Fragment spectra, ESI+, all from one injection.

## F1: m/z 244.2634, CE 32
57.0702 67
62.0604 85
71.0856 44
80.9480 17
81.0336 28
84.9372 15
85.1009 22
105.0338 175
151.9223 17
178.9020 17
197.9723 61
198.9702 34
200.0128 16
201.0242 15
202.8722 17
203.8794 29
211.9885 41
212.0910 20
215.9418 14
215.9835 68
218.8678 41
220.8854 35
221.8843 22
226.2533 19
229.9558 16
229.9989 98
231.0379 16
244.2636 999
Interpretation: Likely formula C15H33NO ([M+H]+, ion C15H34NO+). Eluted at 1018 s.

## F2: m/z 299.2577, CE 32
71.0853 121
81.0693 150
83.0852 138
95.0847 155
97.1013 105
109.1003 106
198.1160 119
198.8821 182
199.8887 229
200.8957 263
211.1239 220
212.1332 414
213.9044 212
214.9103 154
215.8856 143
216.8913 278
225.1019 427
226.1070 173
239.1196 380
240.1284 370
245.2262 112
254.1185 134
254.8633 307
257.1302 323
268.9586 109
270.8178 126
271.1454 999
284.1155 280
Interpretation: Tentative composition C18H35O3+. This scan alone may not settle the call. The spectrum may be mixed. Eluted at 1019 s.

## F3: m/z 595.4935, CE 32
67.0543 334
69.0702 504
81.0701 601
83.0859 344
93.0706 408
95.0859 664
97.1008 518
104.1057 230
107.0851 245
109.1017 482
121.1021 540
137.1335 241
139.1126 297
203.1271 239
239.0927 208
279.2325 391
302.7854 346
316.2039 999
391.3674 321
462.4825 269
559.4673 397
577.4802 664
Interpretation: Tentative composition C36H67O6+. Another ion of the same compound would help confirm this. Confidence 0.87. Eluted at 1019 s.
Peak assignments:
m/z 67.0543 C5H7+
m/z 69.0702 C5H9+
m/z 81.0701 C6H9+
m/z 83.0859 C6H11+
m/z 93.0706 C7H9+
m/z 95.0859 C7H11+
m/z 97.1008 C7H13+
m/z 107.0851 C8H11+
m/z 109.1017 C8H13+
m/z 121.1021 C9H13+
m/z 137.1335 C10H17+
m/z 139.1126 C9H15O+
m/z 203.1271 C10H19O4+
m/z 279.2325 C18H31O2+
m/z 316.2039 C20H28O3+•

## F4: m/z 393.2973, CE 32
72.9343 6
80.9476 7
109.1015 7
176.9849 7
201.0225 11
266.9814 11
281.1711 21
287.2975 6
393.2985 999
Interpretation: Tentative composition C22H42NaO4+. Eluted at 1019 s.

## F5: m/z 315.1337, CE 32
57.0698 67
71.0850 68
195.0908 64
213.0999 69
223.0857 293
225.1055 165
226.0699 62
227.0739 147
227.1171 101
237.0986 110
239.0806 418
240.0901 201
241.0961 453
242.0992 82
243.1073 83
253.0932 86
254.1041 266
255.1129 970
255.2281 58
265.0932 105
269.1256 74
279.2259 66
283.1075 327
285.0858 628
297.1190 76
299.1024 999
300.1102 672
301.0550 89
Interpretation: Precursor loses CH4O to 283.1075, C2H4O2 to 255.1129. Small ions: 71.0850 C5H11+, 57.0698 C4H9+. Eluted at 1019 s.

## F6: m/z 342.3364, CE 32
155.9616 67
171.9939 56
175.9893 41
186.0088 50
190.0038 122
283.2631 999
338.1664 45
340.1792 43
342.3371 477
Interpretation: [M]+ of C21H44NO2; a weak lead is hexadecanoylcholine, CCCCCCCCCCCCCCCC(=O)OCC[N+](C)(C)C or something close to it. Confidence 0.65. Eluted at 1019 s.
Structure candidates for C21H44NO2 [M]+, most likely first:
hexadecanoylcholine, CCCCCCCCCCCCCCCC(=O)OCC[N+](C)(C)C: 0.65
other: 0.35
Peak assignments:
m/z 283.2631 C18H35O2+ (C3H9N lost)
m/z 342.3371 C21H44NO2+ (precursor)

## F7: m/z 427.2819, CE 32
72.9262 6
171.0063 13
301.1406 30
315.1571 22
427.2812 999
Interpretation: Tentative composition C25H40NaO4+. Class: Benzene and substituted derivatives. Confidence 0.81. Eluted at 1019 s.
Structure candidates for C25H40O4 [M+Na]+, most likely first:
CC(C)CCCCCCOC(=O)c1ccccc1C(=O)OCCCCCC(C)C: 0.08
CCCCCCCC(C)OC(=O)c1ccccc1C(=O)OC(C)CCCCCC (in silico): 0.06
2-O-(7-methyloctyl) 1-O-octyl benzene-1,2-dicarboxylate, CCCCCCCCOC(=O)c1ccccc1C(=O)OCCCCCCC(C)C: 0.06
2-O-(6-methylheptyl) 1-O-nonyl benzene-1,2-dicarboxylate, CCCCCCCCCOC(=O)c1ccccc1C(=O)OCCCCCC(C)C: 0.05
CCCCCCCCCOC(=O)c1ccccc1C(=O)OC(C)CCCC(C)C: 0.04
other: 0.71
Peak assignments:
m/z 301.1406 C16H22NaO4+ (C9H18 lost)
m/z 315.1571 C17H24NaO4+ (C8H16 lost)
m/z 427.2812 C25H40NaO4+ (precursor)

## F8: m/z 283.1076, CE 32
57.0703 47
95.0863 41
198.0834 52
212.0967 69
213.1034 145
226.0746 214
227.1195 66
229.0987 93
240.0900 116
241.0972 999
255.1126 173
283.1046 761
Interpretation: Precursor loses C2H2O to 241.0972. Tentative formulas, best first: C16H15N2O3+, score 0.92. The first would be C16H14N2O3 as [M+H]+. If C16H15N2O3+: fragment formulas: 255.1126 C15H15N2O2+, 241.0972 C14H13N2O2+, 213.1034 C13H13N2O+, 57.0703 C4H9+. The spectrum may be mixed. Eluted at 1019 s.

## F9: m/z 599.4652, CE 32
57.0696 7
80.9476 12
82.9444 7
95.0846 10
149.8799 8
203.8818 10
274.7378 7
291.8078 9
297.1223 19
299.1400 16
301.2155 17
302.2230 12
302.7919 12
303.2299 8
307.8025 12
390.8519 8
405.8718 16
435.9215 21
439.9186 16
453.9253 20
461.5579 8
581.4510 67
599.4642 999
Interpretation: The ion is C36H64NaO5+. Another ion of the same compound would help confirm this. Eluted at 1020 s.

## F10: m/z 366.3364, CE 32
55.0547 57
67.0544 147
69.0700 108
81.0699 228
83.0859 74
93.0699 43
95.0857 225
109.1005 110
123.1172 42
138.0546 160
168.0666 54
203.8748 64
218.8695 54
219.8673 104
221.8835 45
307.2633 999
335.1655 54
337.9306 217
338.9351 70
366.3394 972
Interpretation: Precursor loses C3H9N to 307.2633. Tentative formulas, best first: C23H44NO2+, score 0.56. The first would be C23H43NO2 as [M+H]+. If C23H44NO2+: fragments: 307.2633 C20H35O2+, 123.1172 C9H15+, 109.1005 C8H13+, 95.0857 C7H11+, 93.0699 C7H9+, 83.0859 C6H11+, 81.0699 C6H9+, 69.0700 C5H9+, 67.0544 C5H7+, 55.0547 C4H7+. Eluted at 1020 s.

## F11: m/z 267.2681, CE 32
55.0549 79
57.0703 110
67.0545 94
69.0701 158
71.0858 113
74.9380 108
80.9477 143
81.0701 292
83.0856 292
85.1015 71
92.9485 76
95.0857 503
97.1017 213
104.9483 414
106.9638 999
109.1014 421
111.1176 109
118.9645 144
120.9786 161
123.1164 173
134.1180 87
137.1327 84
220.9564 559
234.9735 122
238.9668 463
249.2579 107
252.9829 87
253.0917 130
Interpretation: Tentative composition C18H35O+. Much of the strong signal is not assigned to this ion. The spectrum may be mixed. Eluted at 1020 s.

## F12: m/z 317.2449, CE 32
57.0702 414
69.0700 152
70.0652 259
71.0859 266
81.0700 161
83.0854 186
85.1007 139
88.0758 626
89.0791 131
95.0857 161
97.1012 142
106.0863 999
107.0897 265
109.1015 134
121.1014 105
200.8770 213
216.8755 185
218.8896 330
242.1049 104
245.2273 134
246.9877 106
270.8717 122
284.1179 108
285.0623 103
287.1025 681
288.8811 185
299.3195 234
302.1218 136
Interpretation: Small ions: 121.1014 C9H13+, 109.1015 C8H13+, 106.0863 C4H12NO2+, 97.1012 C7H13+, 95.0857 C7H11+, 88.0758 C4H10NO+, 85.1007 C6H13+, 83.0854 C6H11+, 81.0700 C6H9+, 71.0859 C5H11+, 70.0652 C4H8N+, 69.0700 C5H9+, 57.0702 C4H9+. The spectrum may be mixed. Eluted at 1021 s.

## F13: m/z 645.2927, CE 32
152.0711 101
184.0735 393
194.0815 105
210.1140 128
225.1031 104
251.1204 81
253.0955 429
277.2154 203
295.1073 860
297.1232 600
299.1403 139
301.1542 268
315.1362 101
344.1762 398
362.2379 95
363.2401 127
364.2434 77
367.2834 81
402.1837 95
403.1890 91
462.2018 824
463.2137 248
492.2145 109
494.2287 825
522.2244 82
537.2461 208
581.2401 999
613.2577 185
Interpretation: Small ions: 152.0711 C8H10NO2+. Tentative formulas, best first: C35H41N4O8+, score 0.12. Eluted at 1021 s.

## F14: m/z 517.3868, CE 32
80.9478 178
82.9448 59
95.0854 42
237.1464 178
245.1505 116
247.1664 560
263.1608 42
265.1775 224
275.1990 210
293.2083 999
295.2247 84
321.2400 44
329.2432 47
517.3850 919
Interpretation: Tentative formulas, best first: C30H54NaO5+, score 0.14. Eluted at 1021 s.

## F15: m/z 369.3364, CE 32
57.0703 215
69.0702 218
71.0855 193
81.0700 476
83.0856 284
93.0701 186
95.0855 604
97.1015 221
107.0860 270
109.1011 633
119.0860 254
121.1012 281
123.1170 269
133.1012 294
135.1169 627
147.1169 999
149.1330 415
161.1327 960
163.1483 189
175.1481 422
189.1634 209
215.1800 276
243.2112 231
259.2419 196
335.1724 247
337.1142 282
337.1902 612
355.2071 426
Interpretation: Tentative composition C23H45O3+. Confidence 0.54. The spectrum may be mixed. Eluted at 1021 s.
Peak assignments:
m/z 57.0703 C4H9+
m/z 69.0702 C5H9+
m/z 71.0855 C5H11+
m/z 81.0700 C6H9+
m/z 83.0856 C6H11+
m/z 93.0701 C7H9+
m/z 95.0855 C7H11+
m/z 97.1015 C7H13+
m/z 107.0860 C8H11+
m/z 109.1011 C8H13+
m/z 119.0860 C9H11+
m/z 121.1012 C9H13+
m/z 123.1170 C9H15+
m/z 133.1012 C10H13+
m/z 135.1169 C10H15+
m/z 147.1169 C11H15+
m/z 149.1330 C11H17+
m/z 161.1327 C12H17+
m/z 163.1483 C12H19+
m/z 175.1481 C13H19+ (C10H26O3 lost)
m/z 189.1634 C14H21+ (C9H24O3 lost)

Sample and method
Species: Homo sapiens
Acquired on: Thermo Q Exactive HF-X Orbitrap
Preparation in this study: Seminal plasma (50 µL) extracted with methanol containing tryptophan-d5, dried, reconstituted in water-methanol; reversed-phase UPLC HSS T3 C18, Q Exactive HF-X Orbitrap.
Run type: standard
Material: NIST SRM 1950 blood plasma
This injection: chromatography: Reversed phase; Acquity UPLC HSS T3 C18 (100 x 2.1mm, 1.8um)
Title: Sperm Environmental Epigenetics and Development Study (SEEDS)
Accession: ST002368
